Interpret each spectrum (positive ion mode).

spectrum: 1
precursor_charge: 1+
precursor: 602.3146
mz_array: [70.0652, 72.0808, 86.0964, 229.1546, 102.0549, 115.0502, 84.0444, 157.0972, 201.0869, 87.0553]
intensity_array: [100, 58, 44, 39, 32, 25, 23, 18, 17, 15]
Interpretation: Likely formula C25H43N7O10 ([M+H]+, ion C25H44N7O10+). This scan alone may not settle the call. RT = 2.2 min.
Peak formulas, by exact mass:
- m/z 70.0652 C4H8N+
- m/z 72.0808 C4H10N+
- m/z 84.0444 C4H6NO+
- m/z 86.0964 C5H12N+
- m/z 87.0553 C3H7N2O+
- m/z 102.0549 C4H8NO2+
- m/z 115.0502 C4H7N2O2+
- m/z 157.0972 C7H13N2O2+
- m/z 201.0869 C8H13N2O4+
- m/z 229.1546 C11H21N2O3+

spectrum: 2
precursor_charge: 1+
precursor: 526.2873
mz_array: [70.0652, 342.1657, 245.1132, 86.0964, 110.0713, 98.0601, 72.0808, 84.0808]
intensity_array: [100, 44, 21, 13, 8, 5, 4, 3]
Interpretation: [M+H]+ of C24H39N5O8; a weak lead is CCC(C)C(N)C(=O)NC(C)C(=O)N1CCCC1C(=O)N1CCCC1C(=O)NC(CCC(=O)O)C(=O)O or something close to it. Class: Polypeptides. RT = 2.2 min.
Peak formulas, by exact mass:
- m/z 70.0652 C4H8N+
- m/z 72.0808 C4H10N+
- m/z 86.0964 C5H12N+
- m/z 98.0601 C5H8NO+
- m/z 110.0713 C5H8N3+
- m/z 245.1132 C10H17N2O5+
- m/z 342.1657 C15H24N3O6+ (loss of C9H16N2O2)
Possible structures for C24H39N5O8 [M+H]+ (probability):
- CCC(C)C(N)C(=O)NC(C)C(=O)N1CCCC1C(=O)N1CCCC1C(=O)NC(CCC(=O)O)C(=O)O: 21%
- CC(C)CC(N)C(=O)NC(C)C(=O)N1CCCC1C(=O)N1CCCC1C(=O)NC(CCC(=O)O)C(=O)O (in silico): 3%
- other: 76%

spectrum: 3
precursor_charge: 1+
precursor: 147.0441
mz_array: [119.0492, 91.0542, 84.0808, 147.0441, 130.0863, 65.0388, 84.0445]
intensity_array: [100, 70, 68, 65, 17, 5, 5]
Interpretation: Neutral losses: CO to 119.0492. By mass alone: 91.0542 C7H7+, 84.0808 C5H10N+. Commonly read as 91.0542 (benzyl or tropylium), 84.0808 (lysine or pipecolate immonium), though other structures fit. RT = 2.2 min

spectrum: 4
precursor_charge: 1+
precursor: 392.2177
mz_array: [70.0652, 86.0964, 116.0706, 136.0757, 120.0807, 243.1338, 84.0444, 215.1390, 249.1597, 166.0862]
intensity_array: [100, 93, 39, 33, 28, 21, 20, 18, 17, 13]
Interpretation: [M+H]+ of C20H29N3O5; a weak lead is Ile-Tyr-Pro, CCC(C)C(N)C(=O)NC(Cc1ccc(O)cc1)C(=O)N1CCCC1C(=O)O or something close to it. Class: Carboxylic acids and derivatives. RT = 2.2 min.
Peak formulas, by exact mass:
- m/z 70.0652 C4H8N+
- m/z 84.0444 C4H6NO+
- m/z 86.0964 C5H12N+
- m/z 116.0706 C5H10NO2+
- m/z 120.0807 C8H10N+
- m/z 136.0757 C8H10NO+
- m/z 166.0862 C9H12NO2+
- m/z 215.1390 C10H19N2O3+ (loss of C10H11NO2)
- m/z 243.1338 C11H19N2O4+ (loss of C9H11NO)
- m/z 249.1597 C14H21N2O2+ (loss of C6H9NO3)
Possible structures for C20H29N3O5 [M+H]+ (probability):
- Ile-Tyr-Pro, CCC(C)C(N)C(=O)NC(Cc1ccc(O)cc1)C(=O)N1CCCC1C(=O)O: 11%
- Leu-Tyr-Pro, CC(C)CC(N)C(=O)NC(Cc1ccc(O)cc1)C(=O)N1CCCC1C(=O)O: 9%
- other: 80%

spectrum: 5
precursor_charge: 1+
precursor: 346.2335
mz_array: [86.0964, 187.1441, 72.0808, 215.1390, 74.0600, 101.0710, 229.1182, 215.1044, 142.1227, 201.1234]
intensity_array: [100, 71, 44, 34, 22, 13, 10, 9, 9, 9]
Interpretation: [M+H]+ of C16H31N3O5; a weak lead is Thr-Leu-Ile, CCC(C)C(NC(=O)C(CC(C)C)NC(=O)C(N)C(C)O)C(=O)O or something close to it. RT = 2.3 min.
Peak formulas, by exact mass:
- m/z 72.0808 C4H10N+
- m/z 74.0600 C3H8NO+
- m/z 86.0964 C5H12N+
- m/z 101.0710 C4H9N2O+
- m/z 142.1227 C8H16NO+
- m/z 187.1441 C9H19N2O2+ (loss of C7H13NO3)
- m/z 201.1234 C9H17N2O3+ (loss of C7H15NO2)
- m/z 215.1390 C10H19N2O3+ (loss of C6H13NO2)
- m/z 229.1182 C10H17N2O4+ (loss of C6H15NO)
Possible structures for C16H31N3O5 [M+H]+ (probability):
- Thr-Ile-Ile, CCC(C)C(NC(=O)C(NC(=O)C(N)C(C)O)C(C)CC)C(=O)O: 13%
- Thr-Ile-Leu, CCC(C)C(NC(=O)C(N)C(C)O)C(=O)NC(CC(C)C)C(=O)O: 7%
- Thr-Leu-Ile, CCC(C)C(NC(=O)C(CC(C)C)NC(=O)C(N)C(C)O)C(=O)O: 5%
- other: 75%

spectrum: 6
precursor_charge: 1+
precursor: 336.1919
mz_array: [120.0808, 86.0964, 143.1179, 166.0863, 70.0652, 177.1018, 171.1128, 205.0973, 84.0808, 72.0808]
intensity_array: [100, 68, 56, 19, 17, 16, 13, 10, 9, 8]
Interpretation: [M+H]+ of C17H25N3O4; a weak lead is Gly-Leu-Phe, CC(C)CC(NC(=O)CN)C(=O)NC(Cc1ccccc1)C(=O)O or something close to it. RT = 2.3 min.
Peak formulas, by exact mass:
- m/z 70.0652 C4H8N+
- m/z 72.0808 C4H10N+
- m/z 84.0808 C5H10N+
- m/z 86.0964 C5H12N+
- m/z 120.0808 C8H10N+
- m/z 143.1179 C7H15N2O+ (loss of C10H11NO3)
- m/z 166.0863 C9H12NO2+ (loss of C8H14N2O2)
- m/z 171.1128 C8H15N2O2+ (loss of C9H11NO2)
- m/z 177.1018 C10H13N2O+ (loss of C7H13NO3)
- m/z 205.0973 C11H13N2O2+ (loss of C6H13NO2)
Possible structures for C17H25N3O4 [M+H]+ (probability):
- Gly-Leu-Phe, CC(C)CC(NC(=O)CN)C(=O)NC(Cc1ccccc1)C(=O)O: 29%
- Gly-Phe-Leu, CC(C)CC(NC(=O)C(Cc1ccccc1)NC(=O)CN)C(=O)O: 5%
- Gly-Phe-Ile, CCC(C)C(NC(=O)C(Cc1ccccc1)NC(=O)CN)C(=O)O: 5%
- Gly-Ile-Phe, CCC(C)C(NC(=O)CN)C(=O)NC(Cc1ccccc1)C(=O)O: 5%
- other: 56%

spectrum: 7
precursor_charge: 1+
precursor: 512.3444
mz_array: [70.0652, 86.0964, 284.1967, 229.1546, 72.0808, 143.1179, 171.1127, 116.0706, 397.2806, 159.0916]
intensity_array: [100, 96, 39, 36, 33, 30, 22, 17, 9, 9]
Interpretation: Likely formula C25H45N5O6 ([M+H]+, ion C25H46N5O6+). This scan alone may not settle the call. RT = 2.4 min.
Peak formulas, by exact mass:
- m/z 70.0652 C4H8N+
- m/z 72.0808 C4H10N+
- m/z 86.0964 C5H12N+
- m/z 116.0706 C5H10NO2+
- m/z 143.1179 C7H15N2O+
- m/z 159.0916 C10H11N2+
- m/z 171.1127 C8H15N2O2+
- m/z 229.1546 C11H21N2O3+
- m/z 284.1967 C14H26N3O3+
- m/z 397.2806 C20H37N4O4+ (loss of C5H9NO2)

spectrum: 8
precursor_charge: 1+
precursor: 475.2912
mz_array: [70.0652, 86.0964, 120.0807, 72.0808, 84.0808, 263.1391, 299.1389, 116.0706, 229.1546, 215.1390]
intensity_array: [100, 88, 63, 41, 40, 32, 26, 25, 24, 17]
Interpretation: Tentative formulas, best first: C25H39N4O5+ (score 0.37, explains 100%). By mass alone: 120.0807 C8H10N+, 116.0706 C5H10NO2+, 86.0964 C5H12N+, 84.0808 C5H10N+, 72.0808 C4H10N+, 70.0652 C4H8N+. Commonly read as 120.0807 (phenylalanine immonium), 86.0964 (leucine or isoleucine immonium), 84.0808 (lysine or pipecolate immonium), though other structures fit. RT = 2.4 min

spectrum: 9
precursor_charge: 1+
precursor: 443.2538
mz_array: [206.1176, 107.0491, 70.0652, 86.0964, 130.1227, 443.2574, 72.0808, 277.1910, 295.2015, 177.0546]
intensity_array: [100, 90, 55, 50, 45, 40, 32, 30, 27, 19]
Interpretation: Tentative formulas, best first: C25H35N2O5+ (score 0.75, explains 100%). The first would be C25H34N2O5 as [M+H]+. Assuming C25H35N2O5+: assigned ions: 295.2015 C16H27N2O3+, 277.1910 C16H25N2O2+, 206.1176 C12H16NO2+, 177.0546 C10H9O3+, 130.1227 C7H16NO+, 107.0491 C7H7O+, 86.0964 C5H12N+, 72.0808 C4H10N+, 70.0652 C4H8N+. RT = 2.4 min

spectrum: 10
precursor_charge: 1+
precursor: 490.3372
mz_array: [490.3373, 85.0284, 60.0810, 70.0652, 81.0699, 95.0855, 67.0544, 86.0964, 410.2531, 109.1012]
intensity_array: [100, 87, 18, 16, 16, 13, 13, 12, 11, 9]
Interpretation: Tentatively the lipid CAR 18:1;O4 (C25H47NO8, [M+H]+). RT = 2.5 min.
Peak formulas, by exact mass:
- m/z 60.0810 C3H10N+
- m/z 67.0544 C5H7+
- m/z 70.0652 C4H8N+
- m/z 81.0699 C6H9+
- m/z 85.0284 C4H5O2+
- m/z 86.0964 C5H12N+
- m/z 95.0855 C7H11+
- m/z 109.1012 C8H13+
- m/z 410.2531 C22H36NO6+ (loss of C3H12O2)
- m/z 490.3373 C25H48NO8+ precursor

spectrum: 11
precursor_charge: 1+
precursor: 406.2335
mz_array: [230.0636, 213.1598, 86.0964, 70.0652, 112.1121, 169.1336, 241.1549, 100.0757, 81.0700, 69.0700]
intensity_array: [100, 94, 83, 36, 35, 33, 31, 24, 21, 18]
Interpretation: Ion formula probably C21H32N3O5+. Class: Carboxylic acids and derivatives. RT = 2.5 min.
Peak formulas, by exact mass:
- m/z 69.0700 C5H9+
- m/z 70.0652 C4H8N+
- m/z 81.0700 C6H9+
- m/z 86.0964 C5H12N+
- m/z 100.0757 C5H10NO+
- m/z 112.1121 C7H14N+
- m/z 169.1336 C9H17N2O+
- m/z 213.1598 C11H21N2O2+ (loss of C10H11NO3)
- m/z 241.1549 C12H21N2O3+ (loss of C9H11NO2)

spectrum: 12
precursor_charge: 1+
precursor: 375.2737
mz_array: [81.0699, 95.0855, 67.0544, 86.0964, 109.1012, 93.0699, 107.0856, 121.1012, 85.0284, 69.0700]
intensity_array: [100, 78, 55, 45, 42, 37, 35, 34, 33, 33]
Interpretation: By mass alone: 121.1012 C9H13+, 109.1012 C8H13+, 107.0856 C8H11+, 95.0855 C7H11+, 93.0699 C7H9+, 86.0964 C5H12N+, 85.0284 C4H5O2+, 81.0699 C6H9+, 69.0700 C5H9+, 67.0544 C5H7+. Commonly read as 86.0964 (leucine or isoleucine immonium), though other structures fit. RT = 2.5 min

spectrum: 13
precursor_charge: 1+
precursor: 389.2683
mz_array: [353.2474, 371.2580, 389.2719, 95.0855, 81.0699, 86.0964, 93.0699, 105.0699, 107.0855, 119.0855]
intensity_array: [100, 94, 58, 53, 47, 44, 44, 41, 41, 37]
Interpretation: Neutral losses: H2O to 371.2580, 2 H2O to 353.2474. By mass alone: 119.0855 C9H11+, 107.0855 C8H11+, 105.0699 C8H9+, 95.0855 C7H11+, 93.0699 C7H9+, 86.0964 C5H12N+, 81.0699 C6H9+. Commonly read as 86.0964 (leucine or isoleucine immonium), though other structures fit. RT = 2.5 min

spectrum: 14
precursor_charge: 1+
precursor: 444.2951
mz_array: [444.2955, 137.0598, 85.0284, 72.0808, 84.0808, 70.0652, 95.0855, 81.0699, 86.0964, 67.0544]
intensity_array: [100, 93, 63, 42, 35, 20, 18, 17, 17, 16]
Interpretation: Likely formula C23H41NO7 ([M+H]+, ion C23H42NO7+). This scan alone may not settle the call. RT = 2.5 min.
Peak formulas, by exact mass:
- m/z 67.0544 C5H7+
- m/z 70.0652 C4H8N+
- m/z 72.0808 C4H10N+
- m/z 81.0699 C6H9+
- m/z 84.0808 C5H10N+
- m/z 85.0284 C4H5O2+
- m/z 86.0964 C5H12N+
- m/z 95.0855 C7H11+
- m/z 137.0598 C8H9O2+
- m/z 444.2955 C23H42NO7+ precursor

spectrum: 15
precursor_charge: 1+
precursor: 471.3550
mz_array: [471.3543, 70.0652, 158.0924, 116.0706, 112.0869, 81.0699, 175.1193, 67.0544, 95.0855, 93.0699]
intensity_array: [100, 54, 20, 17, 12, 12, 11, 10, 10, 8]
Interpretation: Likely formula C24H46N4O5 ([M+H]+, ion C24H47N4O5+). This scan alone may not settle the call. RT = 2.5 min.
Peak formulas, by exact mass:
- m/z 67.0544 C5H7+
- m/z 70.0652 C4H8N+
- m/z 81.0699 C6H9+
- m/z 93.0699 C7H9+
- m/z 95.0855 C7H11+
- m/z 112.0869 C5H10N3+
- m/z 116.0706 C5H10NO2+
- m/z 158.0924 C6H12N3O2+
- m/z 175.1193 C6H15N4O2+
- m/z 471.3543 C24H47N4O5+ precursor

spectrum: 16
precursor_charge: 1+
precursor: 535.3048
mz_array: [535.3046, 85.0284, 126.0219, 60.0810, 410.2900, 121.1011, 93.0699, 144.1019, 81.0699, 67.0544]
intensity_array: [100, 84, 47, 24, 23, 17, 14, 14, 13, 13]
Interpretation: Likely formula C25H46N2O8S ([M+H]+, ion C25H47N2O8S+). RT = 2.5 min.
Peak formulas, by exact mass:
- m/z 60.0810 C3H10N+
- m/z 67.0544 C5H7+
- m/z 81.0699 C6H9+
- m/z 85.0284 C4H5O2+
- m/z 93.0699 C7H9+
- m/z 121.1011 C9H13+
- m/z 126.0219 C2H8NO3S+
- m/z 144.1019 C7H14NO2+
- m/z 410.2900 C23H40NO5+ (loss of C2H7NO3S)
- m/z 535.3046 C25H47N2O8S+ precursor
Possible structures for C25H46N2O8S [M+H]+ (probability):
- C[N+](C)(C)CC(CC(=O)[O-])OC(=O)CCCCCCCC=CCCCCCC(=O)NCCS(=O)(=O)O (in silico): 18%
- other: 82%

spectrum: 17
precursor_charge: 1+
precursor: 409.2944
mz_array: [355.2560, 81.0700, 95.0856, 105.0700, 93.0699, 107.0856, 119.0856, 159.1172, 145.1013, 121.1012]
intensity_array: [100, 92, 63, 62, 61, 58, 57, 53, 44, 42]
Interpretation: By mass alone: 159.1172 C12H15+, 145.1013 C11H13+, 121.1012 C9H13+, 119.0856 C9H11+, 107.0856 C8H11+, 105.0700 C8H9+, 95.0856 C7H11+, 93.0699 C7H9+, 81.0700 C6H9+. RT = 2.6 min

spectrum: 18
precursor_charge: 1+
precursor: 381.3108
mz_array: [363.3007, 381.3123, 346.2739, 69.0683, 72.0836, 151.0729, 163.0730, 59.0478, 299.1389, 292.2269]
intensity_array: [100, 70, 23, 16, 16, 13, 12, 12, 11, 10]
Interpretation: Likely formula C22H40N2O3 ([M+H]+, ion C22H41N2O3+). This scan alone may not settle the call. RT = 2.7 min.
Peak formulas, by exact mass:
- m/z 292.2269 C18H30NO2+ (loss of C4H11NO)
- m/z 346.2739 C22H36NO2+ (loss of H2O + NH3)
- m/z 363.3007 C22H39N2O2+ (loss of H2O)
- m/z 381.3123 C22H41N2O3+ precursor

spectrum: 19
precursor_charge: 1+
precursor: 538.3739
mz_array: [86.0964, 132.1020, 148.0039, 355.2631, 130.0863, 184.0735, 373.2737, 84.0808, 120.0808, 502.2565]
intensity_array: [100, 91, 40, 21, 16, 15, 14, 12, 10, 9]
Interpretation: Ion formula probably C30H52NO7+. RT = 2.7 min.
Peak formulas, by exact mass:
- m/z 84.0808 C5H10N+
- m/z 86.0964 C5H12N+
- m/z 120.0808 C8H10N+
- m/z 130.0863 C6H12NO2+
- m/z 132.1020 C6H14NO2+
- m/z 184.0735 C9H12O4+•
- m/z 373.2737 C24H37O3+ (loss of C6H15NO4)

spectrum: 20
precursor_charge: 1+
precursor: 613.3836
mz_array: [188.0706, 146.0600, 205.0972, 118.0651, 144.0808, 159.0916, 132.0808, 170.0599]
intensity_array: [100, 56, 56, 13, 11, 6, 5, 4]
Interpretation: [M+CH3CN+H]+ of C33H49NO7; a weak lead is Tyr-CA, CC(CCC(=O)NC(Cc1ccc(O)cc1)C(=O)O)C1CCC2C3C(O)CC4CC(O)CCC4(C)C3CC(O)C12C or something close to it. This ion alone may not settle the call. RT = 2.7 min.
Peak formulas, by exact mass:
- m/z 118.0651 C8H8N+
- m/z 132.0808 C9H10N+
- m/z 144.0808 C10H10N+
- m/z 146.0600 C9H8NO+
- m/z 159.0916 C10H11N2+
- m/z 170.0599 C11H8NO+
- m/z 188.0706 C11H10NO2+
- m/z 205.0972 C11H13N2O2+

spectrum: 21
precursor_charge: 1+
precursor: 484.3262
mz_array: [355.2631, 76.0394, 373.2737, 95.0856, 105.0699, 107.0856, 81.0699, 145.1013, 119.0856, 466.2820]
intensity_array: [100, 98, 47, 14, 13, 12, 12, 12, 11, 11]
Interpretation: Ion formula probably C26H46NO7+. RT = 2.7 min.
Peak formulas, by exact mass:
- m/z 76.0394 C2H6NO2+
- m/z 81.0699 C6H9+
- m/z 95.0856 C7H11+
- m/z 105.0699 C8H9+
- m/z 107.0856 C8H11+
- m/z 119.0856 C9H11+
- m/z 145.1013 C11H13+
- m/z 355.2631 C24H35O2+ (loss of C2H11NO5)
- m/z 373.2737 C24H37O3+ (loss of C2H9NO4)

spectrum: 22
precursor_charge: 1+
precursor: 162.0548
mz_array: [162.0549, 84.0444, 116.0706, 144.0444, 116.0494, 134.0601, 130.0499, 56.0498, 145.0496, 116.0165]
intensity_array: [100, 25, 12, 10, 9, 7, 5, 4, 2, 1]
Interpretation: Likely formula C9H7NO2 ([M+H]+, ion C9H8NO2+). RT = 2.8 min

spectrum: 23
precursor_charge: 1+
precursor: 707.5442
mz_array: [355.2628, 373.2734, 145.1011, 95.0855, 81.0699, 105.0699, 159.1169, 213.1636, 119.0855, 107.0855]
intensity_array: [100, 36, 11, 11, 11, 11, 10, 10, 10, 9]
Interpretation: Tentative formulas, best first: C42H75O8+ (score 0.57, explains 100%). The first would be C42H74O8 as [M+H]+. Assuming C42H75O8+: assigned ions: 373.2734 C24H37O3+, 355.2628 C24H35O2+, 213.1636 C16H21+, 159.1169 C12H15+, 145.1011 C11H13+, 119.0855 C9H11+, 107.0855 C8H11+, 105.0699 C8H9+, 95.0855 C7H11+, 81.0699 C6H9+. RT = 3.0 min

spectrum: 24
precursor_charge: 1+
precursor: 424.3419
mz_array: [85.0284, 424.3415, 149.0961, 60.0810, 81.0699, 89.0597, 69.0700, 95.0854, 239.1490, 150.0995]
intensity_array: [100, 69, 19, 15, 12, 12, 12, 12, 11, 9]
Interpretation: Composition C25H46NO4+; not identified further. Class: Fatty Acyls. This scan alone may not settle the call. RT = 3.1 min.
Peak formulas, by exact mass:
- m/z 60.0810 C3H10N+
- m/z 69.0700 C5H9+
- m/z 81.0699 C6H9+
- m/z 85.0284 C4H5O2+
- m/z 95.0854 C7H11+
- m/z 149.0961 C10H13O+
- m/z 424.3415 C25H46NO4+ precursor

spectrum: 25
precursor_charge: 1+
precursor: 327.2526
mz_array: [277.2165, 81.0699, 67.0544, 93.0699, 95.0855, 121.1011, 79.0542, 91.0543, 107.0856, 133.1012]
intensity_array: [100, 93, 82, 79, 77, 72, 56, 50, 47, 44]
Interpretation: Likely formula C19H34O4 ([M+H]+, ion C19H35O4+). Class: Fatty Acyls. RT = 3.1 min.
Peak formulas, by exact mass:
- m/z 67.0544 C5H7+
- m/z 79.0542 C6H7+
- m/z 81.0699 C6H9+
- m/z 91.0543 C7H7+
- m/z 93.0699 C7H9+
- m/z 95.0855 C7H11+
- m/z 107.0856 C8H11+
- m/z 121.1011 C9H13+
- m/z 133.1012 C10H13+ (loss of C9H22O4)
- m/z 277.2165 C18H29O2+ (loss of CH6O2)

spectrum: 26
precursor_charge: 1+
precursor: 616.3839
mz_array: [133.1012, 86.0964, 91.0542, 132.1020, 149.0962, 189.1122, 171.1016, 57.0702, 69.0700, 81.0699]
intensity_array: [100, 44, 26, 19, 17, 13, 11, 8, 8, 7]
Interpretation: Tentative formulas, best first: C35H54NO8+ (score 0.82, explains 100%). Assuming C35H54NO8+: assigned ions: 189.1122 C9H17O4+, 171.1016 C9H15O3+, 149.0962 C10H13O+, 133.1012 C10H13+, 132.1020 C6H14NO2+, 91.0542 C7H7+, 86.0964 C5H12N+, 81.0699 C6H9+, 69.0700 C5H9+, 57.0702 C4H9+. RT = 3.2 min

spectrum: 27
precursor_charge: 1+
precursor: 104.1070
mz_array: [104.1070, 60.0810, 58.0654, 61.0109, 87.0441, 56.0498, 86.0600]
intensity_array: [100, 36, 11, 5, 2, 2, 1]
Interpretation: [M]+ of C5H14NO; a weak lead is Choline, C[N+](C)(C)CCO or something close to it. RT = 3.4 min.
Peak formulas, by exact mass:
- m/z 56.0498 C3H6N+ (loss of C2H8O)
- m/z 58.0654 C3H8N+ (loss of C2H6O)
- m/z 60.0810 C3H10N+ (loss of C2H4O)
- m/z 104.1070 C5H14NO+ precursor
Possible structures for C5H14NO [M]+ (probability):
- Choline, C[N+](C)(C)CCO: 47%
- other: 53%

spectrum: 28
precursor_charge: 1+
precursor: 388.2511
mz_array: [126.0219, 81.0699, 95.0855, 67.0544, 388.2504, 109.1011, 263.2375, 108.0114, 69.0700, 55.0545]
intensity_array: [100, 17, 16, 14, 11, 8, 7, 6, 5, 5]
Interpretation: Likely the lipid FA 18:2 amide of taurine (C20H37NO4S, [M+H]+). RT = 3.5 min.
Peak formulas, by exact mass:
- m/z 55.0545 C4H7+
- m/z 67.0544 C5H7+
- m/z 69.0700 C5H9+
- m/z 81.0699 C6H9+
- m/z 95.0855 C7H11+
- m/z 108.0114 C2H6NO2S+
- m/z 109.1011 C8H13+
- m/z 126.0219 C2H8NO3S+
- m/z 263.2375 C18H31O+ (loss of C2H7NO3S)
- m/z 388.2504 C20H38NO4S+ precursor

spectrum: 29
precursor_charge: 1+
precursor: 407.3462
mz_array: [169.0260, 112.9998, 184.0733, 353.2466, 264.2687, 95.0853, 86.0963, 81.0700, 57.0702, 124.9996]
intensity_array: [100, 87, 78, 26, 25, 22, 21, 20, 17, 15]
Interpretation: By mass alone: 95.0853 C7H11+, 86.0963 C5H12N+, 81.0700 C6H9+, 57.0702 C4H9+. RT = 3.6 min

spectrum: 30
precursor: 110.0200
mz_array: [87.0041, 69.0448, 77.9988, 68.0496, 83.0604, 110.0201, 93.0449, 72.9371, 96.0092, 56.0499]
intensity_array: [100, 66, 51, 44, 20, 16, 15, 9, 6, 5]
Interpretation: Not annotated. RT = 3.8 min

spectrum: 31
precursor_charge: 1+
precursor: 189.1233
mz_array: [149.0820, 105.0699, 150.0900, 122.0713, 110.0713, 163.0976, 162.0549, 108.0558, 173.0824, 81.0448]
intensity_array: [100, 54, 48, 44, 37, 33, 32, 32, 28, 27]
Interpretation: Ion formula probably C8H17N2O3+. RT = 4.1 min

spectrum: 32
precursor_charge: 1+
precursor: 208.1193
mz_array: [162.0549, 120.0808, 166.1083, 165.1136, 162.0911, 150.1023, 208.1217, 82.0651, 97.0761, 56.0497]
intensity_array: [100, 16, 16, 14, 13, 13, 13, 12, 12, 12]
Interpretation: Ion formula probably C9H14N5O+. This ion alone may not settle the call. RT = 4.4 min.
Peak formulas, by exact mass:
- m/z 56.0497 C3H6N+ (loss of C6H8N4O)
- m/z 82.0651 C5H8N+ (loss of C4H6N4O)
- m/z 97.0761 C5H9N2+ (loss of C4H5N3O)
- m/z 150.1023 C8H12N3+ (loss of CH2N2O)
- m/z 165.1136 C8H13N4+ (loss of HNCO)
- m/z 166.1083 C7H12N5+ (loss of C2H2O)
- m/z 208.1217 C9H14N5O+ precursor

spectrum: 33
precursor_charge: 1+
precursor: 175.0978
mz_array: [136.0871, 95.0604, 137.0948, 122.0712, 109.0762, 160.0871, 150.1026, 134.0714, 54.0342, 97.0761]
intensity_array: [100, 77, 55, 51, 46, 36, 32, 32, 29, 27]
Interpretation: Composition C9H11N4+; not identified further. This scan alone may not settle the call. RT = 4.6 min.
Peak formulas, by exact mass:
- m/z 54.0342 C3H4N+ (loss of C6H7N3)
- m/z 95.0604 C5H7N2+ (loss of C4H4N2)
- m/z 97.0761 C5H9N2+ (loss of C4H2N2)
- m/z 109.0762 C6H9N2+ (loss of C3H2N2)
- m/z 122.0712 C6H8N3+ (loss of C3H3N)
- m/z 134.0714 C7H8N3+ (loss of C2H3N)
- m/z 136.0871 C7H10N3+ (loss of C2HN)

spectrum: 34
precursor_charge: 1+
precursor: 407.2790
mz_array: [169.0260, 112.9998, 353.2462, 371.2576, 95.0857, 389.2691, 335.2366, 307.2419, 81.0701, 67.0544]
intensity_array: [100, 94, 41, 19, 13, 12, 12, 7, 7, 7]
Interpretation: Composition C24H39O5+; not identified further. Much of the strong signal is not assigned to this ion. RT = 4.7 min

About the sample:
Organism or sample type: Mus musculus
Acquired on: Q Exactive
Treatment: Trypanosoma cruzi infection
Time: 89 days post infection
Method: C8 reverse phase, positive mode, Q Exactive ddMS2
Material: small intestine contents
Study: Mice GIMap Small-Intestine Positive
